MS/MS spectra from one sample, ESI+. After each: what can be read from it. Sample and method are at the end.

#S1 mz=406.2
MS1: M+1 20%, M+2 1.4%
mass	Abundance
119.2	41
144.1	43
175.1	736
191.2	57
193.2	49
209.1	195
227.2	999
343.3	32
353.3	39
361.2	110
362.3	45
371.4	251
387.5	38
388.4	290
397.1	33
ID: Tentative composition C19H36NO8+. The call may need more than this one scan. Eluted at 19.6 min. CE 35.

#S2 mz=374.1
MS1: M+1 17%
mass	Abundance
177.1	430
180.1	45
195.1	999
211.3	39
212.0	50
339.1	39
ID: Tentative composition C16H24NO9+. The call may need more than this one scan. Estimated probability 0.71. Eluted at 19.7 min. CE 35.

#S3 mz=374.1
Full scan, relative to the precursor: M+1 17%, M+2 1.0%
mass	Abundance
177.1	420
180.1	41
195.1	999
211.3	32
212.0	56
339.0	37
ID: Tentative composition C16H24NO9+. The call may need more than this one scan. Estimated probability 0.73. Eluted at 19.7 min. CE 35.

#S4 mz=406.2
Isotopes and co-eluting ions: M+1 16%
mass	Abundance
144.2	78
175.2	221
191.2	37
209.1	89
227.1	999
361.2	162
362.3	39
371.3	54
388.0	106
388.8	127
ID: Tentative composition C19H36NO8+. The call may need more than this one scan. Eluted at 19.7 min. CE 35.

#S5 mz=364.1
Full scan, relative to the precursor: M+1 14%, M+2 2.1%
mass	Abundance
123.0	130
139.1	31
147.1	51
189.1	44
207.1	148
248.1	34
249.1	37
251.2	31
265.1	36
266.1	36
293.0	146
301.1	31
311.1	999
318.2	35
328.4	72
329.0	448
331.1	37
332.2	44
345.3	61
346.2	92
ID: Tentative composition C14H22NO10+. The call may need more than this one scan. Estimated probability 0.63. Eluted at 19.7 min. CE 35.

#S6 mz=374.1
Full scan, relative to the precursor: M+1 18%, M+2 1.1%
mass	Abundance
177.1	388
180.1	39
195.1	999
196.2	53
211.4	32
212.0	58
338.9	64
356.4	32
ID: Tentative composition C16H24NO9+. The call may need more than this one scan. Eluted at 19.7 min. CE 35.

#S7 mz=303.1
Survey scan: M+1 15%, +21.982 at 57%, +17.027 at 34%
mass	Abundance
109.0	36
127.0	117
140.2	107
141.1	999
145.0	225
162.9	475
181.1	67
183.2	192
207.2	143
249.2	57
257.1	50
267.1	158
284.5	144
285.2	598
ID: Tentative composition C15H20NaO5+. The call may need more than this one scan. Eluted at 19.8 min. CE 35.

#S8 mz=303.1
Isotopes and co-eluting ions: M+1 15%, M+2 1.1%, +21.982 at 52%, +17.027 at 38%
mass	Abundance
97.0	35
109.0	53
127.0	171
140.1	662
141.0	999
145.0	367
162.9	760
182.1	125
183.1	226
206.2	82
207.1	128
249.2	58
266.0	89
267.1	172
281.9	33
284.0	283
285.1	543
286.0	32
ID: Tentative composition C15H20NaO5+. The call may need more than this one scan. Eluted at 19.8 min. CE 35.

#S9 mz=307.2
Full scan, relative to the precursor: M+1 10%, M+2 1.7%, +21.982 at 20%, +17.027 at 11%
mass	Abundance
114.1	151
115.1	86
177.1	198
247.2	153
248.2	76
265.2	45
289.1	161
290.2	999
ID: Tentative composition C15H23N4O3+. The call may need more than this one scan. Eluted at 19.8 min. CE 35.

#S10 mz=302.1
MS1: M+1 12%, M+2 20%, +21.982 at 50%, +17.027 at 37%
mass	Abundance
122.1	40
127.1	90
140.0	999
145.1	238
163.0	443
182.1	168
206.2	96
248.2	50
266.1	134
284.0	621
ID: Tentative composition C13H20NO7+. The call may need more than this one scan. Eluted at 19.8 min. CE 35.

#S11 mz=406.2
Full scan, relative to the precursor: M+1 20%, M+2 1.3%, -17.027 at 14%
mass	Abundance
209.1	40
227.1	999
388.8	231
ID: Tentative composition C18H32NO9+. The call may need more than this one scan. Estimated probability 0.66. Eluted at 19.8 min. CE 35.

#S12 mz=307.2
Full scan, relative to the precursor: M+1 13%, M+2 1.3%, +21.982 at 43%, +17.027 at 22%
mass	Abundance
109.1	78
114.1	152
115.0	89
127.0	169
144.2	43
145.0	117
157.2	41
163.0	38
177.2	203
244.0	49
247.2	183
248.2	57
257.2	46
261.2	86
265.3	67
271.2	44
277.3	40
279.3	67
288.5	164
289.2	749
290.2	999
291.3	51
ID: Tentative composition C15H23N4O3+. The call may need more than this one scan. Eluted at 19.8 min. CE 35.

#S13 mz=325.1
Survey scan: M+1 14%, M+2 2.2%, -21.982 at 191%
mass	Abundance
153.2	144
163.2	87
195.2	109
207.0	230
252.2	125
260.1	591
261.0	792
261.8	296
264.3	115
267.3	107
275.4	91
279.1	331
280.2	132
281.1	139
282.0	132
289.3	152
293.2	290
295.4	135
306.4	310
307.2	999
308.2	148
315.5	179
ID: Tentative composition C14H17N2O7+. The call may need more than this one scan. Eluted at 19.8 min. CE 35.

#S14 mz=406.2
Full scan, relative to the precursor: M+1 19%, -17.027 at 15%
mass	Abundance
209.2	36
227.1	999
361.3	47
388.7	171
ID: Tentative composition C18H32NO9+. The call may need more than this one scan. Estimated probability 0.65. Eluted at 19.9 min. CE 35.

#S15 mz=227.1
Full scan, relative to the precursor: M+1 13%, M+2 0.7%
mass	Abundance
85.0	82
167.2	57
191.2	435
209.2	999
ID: Tentative composition C12H19O4+. The call may need more than this one scan. Eluted at 19.9 min. CE 35.

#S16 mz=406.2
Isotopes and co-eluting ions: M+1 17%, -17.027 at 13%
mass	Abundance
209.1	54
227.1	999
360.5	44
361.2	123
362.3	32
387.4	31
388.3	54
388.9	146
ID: Tentative composition C18H32NO9+. The call may need more than this one scan. Eluted at 19.9 min. CE 35.

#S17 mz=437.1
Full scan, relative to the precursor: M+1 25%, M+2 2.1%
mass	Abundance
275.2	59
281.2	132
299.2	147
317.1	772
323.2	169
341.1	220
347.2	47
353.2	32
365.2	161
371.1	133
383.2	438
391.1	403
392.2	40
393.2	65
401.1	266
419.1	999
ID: Tentative composition C21H25O10+. The call may need more than this one scan. Eluted at 20.0 min. CE 35.

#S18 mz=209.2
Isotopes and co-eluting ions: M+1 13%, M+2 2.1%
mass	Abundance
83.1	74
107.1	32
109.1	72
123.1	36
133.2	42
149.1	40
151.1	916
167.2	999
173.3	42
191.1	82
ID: Tentative composition C13H21O2+. The call may need more than this one scan. Eluted at 20.0 min. CE 35.

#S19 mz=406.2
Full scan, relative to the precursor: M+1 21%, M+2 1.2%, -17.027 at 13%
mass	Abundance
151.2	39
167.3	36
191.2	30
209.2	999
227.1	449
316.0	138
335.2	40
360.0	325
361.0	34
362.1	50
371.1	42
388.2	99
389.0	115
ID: Tentative composition C19H36NO8+. The call may need more than this one scan. Eluted at 20.1 min. CE 35.

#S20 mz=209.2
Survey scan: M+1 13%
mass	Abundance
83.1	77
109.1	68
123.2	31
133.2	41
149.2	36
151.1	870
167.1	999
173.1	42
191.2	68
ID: Tentative composition C13H21O2+. The call may need more than this one scan. Eluted at 20.1 min. CE 35.

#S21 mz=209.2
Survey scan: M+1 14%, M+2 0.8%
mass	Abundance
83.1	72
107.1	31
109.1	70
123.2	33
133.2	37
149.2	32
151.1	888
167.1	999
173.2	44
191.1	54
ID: Tentative composition C13H21O2+. The call may need more than this one scan. Estimated probability 0.83. Eluted at 20.1 min. CE 35.

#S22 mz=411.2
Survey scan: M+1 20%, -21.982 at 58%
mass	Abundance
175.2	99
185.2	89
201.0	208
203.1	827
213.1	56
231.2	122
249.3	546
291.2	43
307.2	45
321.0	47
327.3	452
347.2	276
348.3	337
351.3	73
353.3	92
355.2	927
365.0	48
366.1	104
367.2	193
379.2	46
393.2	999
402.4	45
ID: Tentative composition C19H32NaO8+. The call may need more than this one scan. Eluted at 20.1 min. CE 35.

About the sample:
Listed for the study as a whole: Medicago truncatula, blank sample
Acquired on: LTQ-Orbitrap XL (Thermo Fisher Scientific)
This injection: cultivar: Jemalong A17; organism: Medicago truncatula; treatment: 15N-labeled
Data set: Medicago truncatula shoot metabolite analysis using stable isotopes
